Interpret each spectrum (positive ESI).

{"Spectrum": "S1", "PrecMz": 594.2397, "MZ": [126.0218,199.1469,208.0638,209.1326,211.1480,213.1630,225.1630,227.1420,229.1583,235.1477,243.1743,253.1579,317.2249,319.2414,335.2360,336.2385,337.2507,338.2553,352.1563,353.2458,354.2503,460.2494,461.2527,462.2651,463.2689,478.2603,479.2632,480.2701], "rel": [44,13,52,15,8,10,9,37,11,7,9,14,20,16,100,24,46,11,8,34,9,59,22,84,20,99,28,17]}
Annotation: Best ion formula, uncertain: C26H44NO10S2+. (p = 0.64). It comes off at 123 s.
Peak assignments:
  126.0218 C2H8NO3S+
  199.1469 C15H19+
  208.0638 C7H14NO4S+
  209.1326 C16H17+
  211.1480 C16H19+
  213.1630 C16H21+
  225.1630 C17H21+
  227.1420 C16H19O+
  229.1583 C16H21O+
  235.1477 C18H19+
  243.1743 C17H23O+
  253.1579 C18H21O+
  317.2249 C24H29+
  319.2414 C24H31+
  335.2360 C24H31O+
  337.2507 C24H33O+
  352.1563 C18H26NO4S+
  353.2458 C24H33O2+
  460.2494 C23H40O7S+•
  478.2603 C22H40NO10+
  480.2701 C26H40O8+•
Candidates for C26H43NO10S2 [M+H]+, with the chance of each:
  0.30 CC(CCC(=O)NCCS(=O)(=O)O)C1CCC2C3C(O)C=C4CC(OS(=O)(=O)O)CCC4(C)C3CC(O)C12C
  0.70 none of these

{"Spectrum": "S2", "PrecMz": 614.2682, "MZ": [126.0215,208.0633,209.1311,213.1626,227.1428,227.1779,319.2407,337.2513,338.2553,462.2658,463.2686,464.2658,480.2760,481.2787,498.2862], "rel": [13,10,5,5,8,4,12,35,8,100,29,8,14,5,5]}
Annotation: Best ion formula, uncertain: C26H48NO11S2+. This ion alone may not settle the call. (p = 0.53). It comes off at 125 s.
Peak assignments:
  126.0215 C2H8NO3S+
  208.0633 C7H14NO4S+
  209.1311 C16H17+
  213.1626 C16H21+
  227.1428 C16H19O+
  227.1779 C17H23+
  319.2407 C24H31+
  337.2513 C24H33O+
  462.2658 C22H40NO9+
  480.2760 C22H42NO10+

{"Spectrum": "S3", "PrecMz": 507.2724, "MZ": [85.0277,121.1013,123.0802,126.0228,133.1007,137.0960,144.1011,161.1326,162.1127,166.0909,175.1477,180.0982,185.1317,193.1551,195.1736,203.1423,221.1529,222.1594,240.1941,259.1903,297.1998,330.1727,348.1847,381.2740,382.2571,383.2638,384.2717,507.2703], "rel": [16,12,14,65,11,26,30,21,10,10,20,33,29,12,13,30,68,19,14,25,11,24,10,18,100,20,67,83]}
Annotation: Best ion formula, uncertain: C23H43N2O8S+. (p = 0.54). It comes off at 130 s.
Peak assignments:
  85.0277 C4H5O2+
  121.1013 C9H13+
  123.0802 C8H11O+
  126.0228 C2H8NO3S+
  133.1007 C10H13+
  137.0960 C9H13O+
  144.1011 C7H14NO2+
  161.1326 C12H17+
  162.1127 C7H16NO3+
  175.1477 C13H19+
  185.1317 C14H17+
  193.1551 C8H21N2O3+
  195.1736 C13H23O+
  203.1423 C14H19O+
  221.1529 C14H21O2+
  222.1594 C14H22O2+•
  240.1941 C14H26NO2+
  259.1903 C14H27O4+
  330.1727 C16H28NO4S+
  348.1847 C16H30NO5S+
  381.2740 C21H37N2O4+
  382.2571 C21H36NO5+
  383.2638 C18H39O8+
  384.2717 C21H38NO5+
  507.2703 C23H43N2O8S+ (precursor)
Candidates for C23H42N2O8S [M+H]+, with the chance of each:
  0.19 C[N+](C)(C)CC(CC(=O)[O-])OC(=O)CCCCCCCC=CCCCC(=O)NCCS(=O)(=O)O (in silico)
  0.81 none of these

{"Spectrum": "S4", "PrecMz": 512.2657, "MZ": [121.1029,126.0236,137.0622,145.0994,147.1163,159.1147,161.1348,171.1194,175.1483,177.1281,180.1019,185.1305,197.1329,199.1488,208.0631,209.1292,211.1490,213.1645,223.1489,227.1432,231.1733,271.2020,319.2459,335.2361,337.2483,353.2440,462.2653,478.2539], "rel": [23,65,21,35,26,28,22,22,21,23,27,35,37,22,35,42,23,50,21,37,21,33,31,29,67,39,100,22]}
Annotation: Composition C26H42NO7S+; not identified further. This scan alone may not settle the call. It comes off at 133 s.

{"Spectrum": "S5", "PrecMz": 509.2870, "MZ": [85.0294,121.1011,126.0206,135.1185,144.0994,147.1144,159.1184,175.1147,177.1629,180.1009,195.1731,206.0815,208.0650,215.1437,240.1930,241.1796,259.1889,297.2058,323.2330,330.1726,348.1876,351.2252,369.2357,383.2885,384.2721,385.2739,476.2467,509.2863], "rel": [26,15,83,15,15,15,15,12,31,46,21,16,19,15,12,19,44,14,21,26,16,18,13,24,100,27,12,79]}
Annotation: Likely formula C23H44N2O8S ([M+H]+, ion C23H45N2O8S+). This scan alone may not settle the call. (p = 0.90). It comes off at 131 s.
Peak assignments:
  85.0294 C4H5O2+
  121.1011 C9H13+
  175.1147 C9H19OS+
  177.1629 C13H21+
  180.1009 C10H14NO2+
  195.1731 C13H23O+
  206.0815 C11H12NO3+
  208.0650 C7H14NO4S+
  215.1437 C15H19O+
  241.1796 C14H25O3+
  259.1889 C14H27O4+
  297.2058 C17H29O4+
  323.2330 C18H31N2O3+
  330.1726 C16H28NO4S+
  369.2357 C19H33N2O5+
  383.2885 C21H39N2O4+
  384.2721 C21H38NO5+
  509.2863 C23H45N2O8S+ (precursor)
Candidates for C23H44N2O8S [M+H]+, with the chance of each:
  0.18 C[N+](C)(C)CC(CC(=O)[O-])OC(=O)CCCCCCCCCCCCC(=O)NCCS(=O)(=O)O (in silico)
  0.82 none of these

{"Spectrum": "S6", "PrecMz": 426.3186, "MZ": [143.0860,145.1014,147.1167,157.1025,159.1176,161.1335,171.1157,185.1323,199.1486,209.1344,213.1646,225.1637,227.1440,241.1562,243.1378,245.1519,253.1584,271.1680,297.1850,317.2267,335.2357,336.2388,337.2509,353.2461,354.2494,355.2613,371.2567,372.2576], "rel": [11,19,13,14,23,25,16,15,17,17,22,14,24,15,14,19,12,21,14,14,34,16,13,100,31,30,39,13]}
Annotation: Composition C24H44NO5+; not identified further. Much of the strong signal is not assigned to this ion. It comes off at 149 s.

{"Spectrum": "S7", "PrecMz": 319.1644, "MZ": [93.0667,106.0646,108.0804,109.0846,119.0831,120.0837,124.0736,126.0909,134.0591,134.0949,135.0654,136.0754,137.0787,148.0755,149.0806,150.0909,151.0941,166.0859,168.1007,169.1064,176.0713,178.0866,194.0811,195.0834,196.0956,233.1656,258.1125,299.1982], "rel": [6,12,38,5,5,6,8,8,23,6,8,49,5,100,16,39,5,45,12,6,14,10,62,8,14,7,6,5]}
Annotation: Best ion formula, uncertain: C17H23N2O4+. (p = 0.88). It comes off at 131 s.
Peak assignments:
  93.0667 C2H9N2O2+
  106.0646 C7H8N+
  108.0804 C7H10N+
  126.0909 C7H12NO+
  134.0591 C8H8NO+
  136.0754 C8H10NO+
  148.0755 C9H10NO+
  150.0909 C9H12NO+
  166.0859 C9H12NO2+
  168.1007 C9H14NO2+
  176.0713 C10H10NO2+
  178.0866 C10H12NO2+
  194.0811 C10H12NO3+
  196.0956 C10H14NO3+
  233.1656 C14H21N2O+ (C3H2O3 lost)
  258.1125 C15H16NO3+ (C2H7NO lost)

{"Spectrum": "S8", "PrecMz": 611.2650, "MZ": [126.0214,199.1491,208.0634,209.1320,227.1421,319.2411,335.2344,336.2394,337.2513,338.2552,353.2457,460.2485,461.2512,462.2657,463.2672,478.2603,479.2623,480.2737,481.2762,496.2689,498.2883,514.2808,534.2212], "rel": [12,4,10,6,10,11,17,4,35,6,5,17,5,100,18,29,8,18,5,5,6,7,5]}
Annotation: Likely formula C26H43NO10S2 ([M+NH4]+, ion C26H47N2O10S2+). This scan alone may not settle the call. (p = 0.78). It comes off at 123 s.
Peak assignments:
  126.0214 C2H8NO3S+
  199.1491 C15H19+
  208.0634 C7H14NO4S+
  227.1421 C16H19O+
  460.2485 C23H40O7S+•
  462.2657 C22H40NO9+
  478.2603 C22H40NO10+
  514.2808 C26H44NO7S+ (H3NO3S lost)
  534.2212 C24H40NO8S2+ (C2H7NO2 lost)

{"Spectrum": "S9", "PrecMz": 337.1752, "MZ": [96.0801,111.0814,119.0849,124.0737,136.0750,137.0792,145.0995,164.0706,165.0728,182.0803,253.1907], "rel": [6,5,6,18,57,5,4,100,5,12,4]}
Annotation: Best ion formula, uncertain: C17H25N2O5+. (p = 0.54). It comes off at 123 s.
Peak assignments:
  96.0801 C6H10N+
  111.0814 C7H11O+
  119.0849 C9H11+
  136.0750 C8H10NO+
  164.0706 C9H10NO2+
  182.0803 C9H12NO3+
  253.1907 C14H25N2O2+ (C3O3 lost)

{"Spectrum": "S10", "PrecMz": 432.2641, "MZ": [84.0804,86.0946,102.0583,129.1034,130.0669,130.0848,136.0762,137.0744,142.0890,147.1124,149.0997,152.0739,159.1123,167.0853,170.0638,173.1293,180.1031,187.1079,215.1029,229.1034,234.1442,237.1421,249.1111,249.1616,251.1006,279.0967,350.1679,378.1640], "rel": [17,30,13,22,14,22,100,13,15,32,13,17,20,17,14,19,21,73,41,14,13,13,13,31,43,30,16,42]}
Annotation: Low-mass fragments fit 136.0762 C8H10NO+, 84.0804 C5H10N+. It comes off at 122 s.

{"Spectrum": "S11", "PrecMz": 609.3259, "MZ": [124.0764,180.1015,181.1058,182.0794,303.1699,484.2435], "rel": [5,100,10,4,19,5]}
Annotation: Likely formula C33H44N4O7 ([M+H]+, ion C33H45N4O7+). Likely class: Tetrapyrroles and derivatives. (p = 0.86). It comes off at 139 s.
Peak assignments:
  124.0764 C7H10NO+
  180.1015 C10H14NO2+
  303.1699 C17H23N2O3+
  484.2435 C26H34N3O6+
Candidates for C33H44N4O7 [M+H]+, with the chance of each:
  0.30 CCC1=C(C)C(Cc2[nH]c(Cc3[nH]c(CC4NC(=O)C(C)=C4CCO)c(C)c3CCC(=O)O)c(CCC(=O)O)c2C)NC1=O
  0.04 CC=C1C(=O)NC(Cc2[nH]c(Cc3[nH]c(=CC4NC(=O)C(C)C4CC)c(=CO)c3CCC(=O)O)c(CCC(=O)O)c2C)C1C
  0.04 CCC1C(=O)NC(Cc2[nH]c(Cc3[nH]c(C=C4NC(=O)C(C)C4CC)c(C)c3CCC(=O)O)c(CCC(=O)O)c2C)C1=CO
  0.62 none of these

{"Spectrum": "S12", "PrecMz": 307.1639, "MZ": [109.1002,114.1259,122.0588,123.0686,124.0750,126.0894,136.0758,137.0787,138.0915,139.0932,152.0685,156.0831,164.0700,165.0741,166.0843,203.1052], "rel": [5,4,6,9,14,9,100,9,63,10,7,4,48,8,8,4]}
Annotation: Best ion formula, uncertain: C16H23N2O4+. This scan alone may not settle the call. (p = 0.73). It comes off at 121 s.
Peak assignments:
  109.1002 C8H13+
  122.0588 C7H8NO+
  124.0750 C7H10NO+
  136.0758 C8H10NO+
  138.0915 C8H12NO+
  164.0700 C9H10NO2+
  203.1052 C13H15O2+

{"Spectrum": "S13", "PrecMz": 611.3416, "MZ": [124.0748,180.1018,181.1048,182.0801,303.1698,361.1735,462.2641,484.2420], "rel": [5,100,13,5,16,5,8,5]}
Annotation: Likely formula C33H46N4O7 ([M+H]+, ion C33H47N4O7+). Likely class: Tetrapyrroles and derivatives. (p = 0.81). It comes off at 141 s.
Peak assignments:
  124.0748 C7H10NO+
  180.1018 C10H14NO2+
  182.0801 C9H12NO3+
  303.1698 C17H23N2O3+
  462.2641 C29H36NO4+
  484.2420 C26H34N3O6+

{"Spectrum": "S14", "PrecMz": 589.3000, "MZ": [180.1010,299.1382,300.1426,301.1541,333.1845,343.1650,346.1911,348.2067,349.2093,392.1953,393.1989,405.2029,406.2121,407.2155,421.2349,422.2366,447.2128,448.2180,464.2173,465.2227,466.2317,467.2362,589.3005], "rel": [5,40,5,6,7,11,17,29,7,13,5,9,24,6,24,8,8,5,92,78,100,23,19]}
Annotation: Likely formula C33H40N4O6 ([M+H]+, ion C33H41N4O6+). (p = 0.87). It comes off at 143 s.
Peak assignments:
  180.1010 C10H14NO2+
  299.1382 C17H19N2O3+
  301.1541 C17H21N2O3+
  333.1845 C23H25O2+
  343.1650 C19H23N2O4+
  346.1911 C22H24N3O+
  348.2067 C22H26N3O+
  392.1953 C23H26N3O3+
  406.2121 C24H28N3O3+
  447.2128 C28H31O5+
  464.2173 C26H30N3O5+
  465.2227 C28H33O6+
  466.2317 C26H32N3O5+
  589.3005 C33H41N4O6+ (precursor)
Candidates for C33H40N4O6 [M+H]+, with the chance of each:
  0.13 CC=C1C(=CC2=NC(=Cc3[nH]c(CC4NC(=O)C(CC)=C4C)c(C)c3CCC(=O)O)C(CCC(=O)O)=C2C)NC(=O)C1C (in silico)
  0.87 none of these

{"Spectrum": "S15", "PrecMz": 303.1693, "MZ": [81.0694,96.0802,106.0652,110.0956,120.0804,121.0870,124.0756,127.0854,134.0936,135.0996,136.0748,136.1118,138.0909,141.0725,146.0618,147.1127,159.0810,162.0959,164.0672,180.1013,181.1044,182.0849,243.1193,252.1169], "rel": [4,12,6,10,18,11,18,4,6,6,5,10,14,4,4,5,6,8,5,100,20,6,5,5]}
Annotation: Likely formula C17H22N2O3 ([M+H]+, ion C17H23N2O3+). This scan alone may not settle the call. (p = 0.76). It comes off at 122 s.
Peak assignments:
  81.0694 C6H9+
  96.0802 C6H10N+
  106.0652 C7H8N+
  110.0956 C7H12N+
  120.0804 C8H10N+
  124.0756 C7H10NO+
  127.0854 C6H11N2O+
  136.0748 C8H10NO+
  136.1118 C9H14N+
  138.0909 C8H12NO+
  147.1127 C6H15N2O2+
  159.0810 C11H11O+
  180.1013 C10H14NO2+

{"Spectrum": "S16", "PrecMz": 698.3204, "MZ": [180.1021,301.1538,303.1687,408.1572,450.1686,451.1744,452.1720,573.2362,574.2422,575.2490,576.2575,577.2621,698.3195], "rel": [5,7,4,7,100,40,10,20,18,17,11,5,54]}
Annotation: Likely formula C35H47N5O8S ([M+H]+, ion C35H48N5O8S+). (p = 0.74). It comes off at 129 s.
Peak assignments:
  180.1021 C10H14NO2+
  303.1687 C17H23N2O3+
  450.1686 C21H28N3O6S+
  698.3195 C35H48N5O8S+ (precursor)
Candidates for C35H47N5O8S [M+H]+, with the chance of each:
  0.15 C=CC1=C(C)C(Cc2[nH]c(Cc3[nH]c(CC4NC(=O)C(CC)=C4C)c(C)c3CCC(=O)O)c(CCC(=O)NCCS(=O)(=O)O)c2C)NC1=O (in silico)
  0.85 none of these

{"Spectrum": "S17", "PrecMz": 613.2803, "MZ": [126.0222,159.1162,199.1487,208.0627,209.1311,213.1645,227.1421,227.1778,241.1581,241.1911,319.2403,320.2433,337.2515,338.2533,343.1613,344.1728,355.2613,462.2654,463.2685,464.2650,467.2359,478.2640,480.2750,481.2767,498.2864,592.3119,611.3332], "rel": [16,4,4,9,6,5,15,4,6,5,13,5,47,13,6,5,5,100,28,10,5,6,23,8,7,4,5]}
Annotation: Tentatively 3-Sulfocholyltaurine, CC(CCC(=O)NCCS(=O)(=O)O)C1CCC2C3C(O)CC4CC(OS(=O)(=O)O)CCC4(C)C3CC(O)C12C or a related isomer (C26H45NO10S2, [M+NH4]+). Likely class: Steroids and steroid derivatives. (p = 0.52). It comes off at 128 s.
Peak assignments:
  126.0222 C2H8NO3S+
  159.1162 C12H15+
  199.1487 C15H19+
  208.0627 C7H14NO4S+
  213.1645 C16H21+
  227.1421 C16H19O+
  227.1778 C17H23+
  241.1581 C17H21O+
  241.1911 C13H25N2O2+
  355.2613 C24H35O2+
  462.2654 C22H40NO9+
Candidates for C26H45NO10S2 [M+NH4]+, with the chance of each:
  0.28 3-Sulfocholyltaurine, CC(CCC(=O)NCCS(=O)(=O)O)C1CCC2C3C(O)CC4CC(OS(=O)(=O)O)CCC4(C)C3CC(O)C12C
  0.14 CC(CCC(=O)NCCS(=O)(=O)O)C1CCC2C3C(OS(=O)(=O)O)CC4CC(O)CCC4(C)C3CC(O)C12C
  0.03 CC(CCC(=O)NCCS(=O)(=O)O)C1CCC2C3C(O)CC4CC(O)CCC4(C)C3CC(OS(=O)(=O)O)C12C (in silico)
  0.55 none of these

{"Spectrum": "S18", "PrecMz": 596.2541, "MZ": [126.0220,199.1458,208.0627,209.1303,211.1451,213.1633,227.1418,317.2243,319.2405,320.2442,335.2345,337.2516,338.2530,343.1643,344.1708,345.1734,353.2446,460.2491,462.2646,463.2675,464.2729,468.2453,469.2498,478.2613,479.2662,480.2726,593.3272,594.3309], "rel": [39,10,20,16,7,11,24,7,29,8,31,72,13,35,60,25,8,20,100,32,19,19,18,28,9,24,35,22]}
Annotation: Tentatively 3-Sulfocholyltaurine, CC(CCC(=O)NCCS(=O)(=O)O)C1CCC2C3C(O)CC4CC(OS(=O)(=O)O)CCC4(C)C3CC(O)C12C or a related isomer (C26H45NO10S2, [M+H]+). Likely class: Steroids and steroid derivatives. (p = 0.52). It comes off at 131 s.
Peak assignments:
  126.0220 C2H8NO3S+
  208.0627 C7H14NO4S+
  213.1633 C16H21+
  227.1418 C16H19O+
  317.2243 C24H29+
  319.2405 C24H31+
  335.2345 C24H31O+
  337.2516 C24H33O+
  353.2446 C24H33O2+
  460.2491 C23H40O7S+•
  468.2453 C21H42NO6S2+
Candidates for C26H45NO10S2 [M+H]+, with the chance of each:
  0.42 3-Sulfocholyltaurine, CC(CCC(=O)NCCS(=O)(=O)O)C1CCC2C3C(O)CC4CC(OS(=O)(=O)O)CCC4(C)C3CC(O)C12C
  0.06 CC(CCC(=O)NCCS(=O)(=O)O)C1CCC2C3C(OS(=O)(=O)O)CC4CC(O)CCC4(C)C3CC(O)C12C
  0.52 none of these

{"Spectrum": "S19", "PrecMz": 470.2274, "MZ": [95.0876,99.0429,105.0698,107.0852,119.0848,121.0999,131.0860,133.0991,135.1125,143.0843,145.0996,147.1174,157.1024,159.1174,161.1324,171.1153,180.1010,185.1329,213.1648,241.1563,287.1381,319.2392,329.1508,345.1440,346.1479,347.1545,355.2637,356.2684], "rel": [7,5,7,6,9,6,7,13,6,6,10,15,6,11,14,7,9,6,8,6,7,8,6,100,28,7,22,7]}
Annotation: Low-mass fragments fit 161.1324 C12H17+, 159.1174 C12H15+, 147.1174 C11H15+, 131.0860 C10H11+, 119.0848 C9H11+, 107.0852 C8H11+, 105.0698 C8H9+. It comes off at 136 s.

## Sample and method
Organism: Mus musculus
MS platform: impact
Genotype: ApoE knockout
Material: feces
Title: ApoE-Knockout Mice Hypoxia Antibiotics
Tags: Fecal, Mouse, Hypoxia
Repository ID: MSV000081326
